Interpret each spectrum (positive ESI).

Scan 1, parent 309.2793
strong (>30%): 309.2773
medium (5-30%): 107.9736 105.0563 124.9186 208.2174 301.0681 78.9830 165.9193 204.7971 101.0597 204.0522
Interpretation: Ion formula probably C20H37O2+. A better scan would help confirm this. tR 554 s.

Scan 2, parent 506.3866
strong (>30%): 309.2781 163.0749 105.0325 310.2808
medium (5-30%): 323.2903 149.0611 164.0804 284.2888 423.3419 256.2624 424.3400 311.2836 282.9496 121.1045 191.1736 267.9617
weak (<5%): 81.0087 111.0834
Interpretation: Ion formula probably C30H52NO5+. A better scan would help confirm this. (p = 0.75). tR 549 s.
Peaks:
- 424.3400 C25H46NO4+ (loss of C5H6O)
- 423.3419 C26H47O4+ (loss of C4H5NO)
- 323.2903 C21H39O2+ (loss of C9H13NO3)
- 309.2781 C20H37O2+ (loss of C10H15NO3)
- 256.2624 C16H34NO+
- 163.0749 C10H11O2+
- 105.0325 C7H5O+

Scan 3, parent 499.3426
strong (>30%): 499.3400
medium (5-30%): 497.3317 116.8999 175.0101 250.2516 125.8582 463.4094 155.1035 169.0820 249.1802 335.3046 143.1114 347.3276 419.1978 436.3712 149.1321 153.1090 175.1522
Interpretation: Ion formula probably C29H48NaO5+. Another ion of the same compound would help confirm this. tR 551 s.

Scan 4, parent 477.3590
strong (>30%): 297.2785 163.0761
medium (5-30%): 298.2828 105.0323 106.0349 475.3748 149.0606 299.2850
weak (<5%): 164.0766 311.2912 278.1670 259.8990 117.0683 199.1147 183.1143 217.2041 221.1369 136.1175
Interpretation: Ion C29H49O5+, likely [M+H]+ of C29H48O5; structure open. Likely class: Benzene and substituted derivatives. A better scan would help confirm this. (p = 0.82). tR 559 s.
Candidates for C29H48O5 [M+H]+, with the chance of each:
- CCCCCCCCCCCCCCCC(=O)OCC(C)OCC(C)OC(=O)c1ccccc1 (in silico), p=0.10
- none of these, p=0.90
Peaks:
- 311.2912 C20H39O2+ (loss of C9H10O3)
- 297.2785 C19H37O2+ (loss of C10H12O3)
- 163.0761 C10H11O2+
- 149.0606 C9H9O2+
- 105.0323 C7H5O+

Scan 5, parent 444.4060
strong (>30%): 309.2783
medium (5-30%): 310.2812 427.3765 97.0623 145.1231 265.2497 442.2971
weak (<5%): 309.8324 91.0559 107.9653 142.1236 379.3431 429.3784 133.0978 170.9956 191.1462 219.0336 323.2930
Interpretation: Composition C26H54NO4+; not identified further. Much of the strong signal is not assigned to this ion. tR 550 s.

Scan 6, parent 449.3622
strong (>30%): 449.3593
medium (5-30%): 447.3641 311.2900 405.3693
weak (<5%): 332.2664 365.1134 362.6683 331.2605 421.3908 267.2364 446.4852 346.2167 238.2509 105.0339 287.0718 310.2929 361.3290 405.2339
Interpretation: Composition C26H50NaO4+; not identified further. Another ion of the same compound would help confirm this. tR 549 s.

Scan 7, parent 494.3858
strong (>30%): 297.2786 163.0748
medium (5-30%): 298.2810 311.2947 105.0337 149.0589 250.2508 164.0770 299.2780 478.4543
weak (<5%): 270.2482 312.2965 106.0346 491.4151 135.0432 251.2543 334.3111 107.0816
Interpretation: Ion formula probably C29H52NO5+. A better scan would help confirm this. (p = 0.77). tR 555 s.
Candidates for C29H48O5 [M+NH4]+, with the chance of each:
- CCCCCCCCCCCCCCCC(=O)OCC(C)OCC(C)OC(=O)c1ccccc1 (in silico), p=0.13
- none of these, p=0.87
Peaks:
- 311.2947 C20H39O2+ (loss of C9H13NO3)
- 297.2786 C19H37O2+ (loss of C10H15NO3)
- 250.2508 C17H32N+
- 163.0748 C10H11O2+
- 149.0589 C9H9O2+
- 105.0337 C7H5O+

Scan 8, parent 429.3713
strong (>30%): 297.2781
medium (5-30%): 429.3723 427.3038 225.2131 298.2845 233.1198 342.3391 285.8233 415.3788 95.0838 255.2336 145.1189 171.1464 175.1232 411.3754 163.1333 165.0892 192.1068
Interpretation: Ion formula probably C29H49O2+. A better scan would help confirm this. (p = 0.74). tR 557 s.
Peaks:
- 429.3723 C29H49O2+ precursor
- 297.2781 C19H37O2+ (loss of C10H12)
- 165.0892 C10H13O2+
- 95.0838 C7H11+

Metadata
Sample origin: Homo sapiens
Mass spectrometer: maXis
Study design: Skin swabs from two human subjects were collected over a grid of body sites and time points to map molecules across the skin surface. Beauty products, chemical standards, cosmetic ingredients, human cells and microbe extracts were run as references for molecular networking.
Sample metadata: material: skin swab
Data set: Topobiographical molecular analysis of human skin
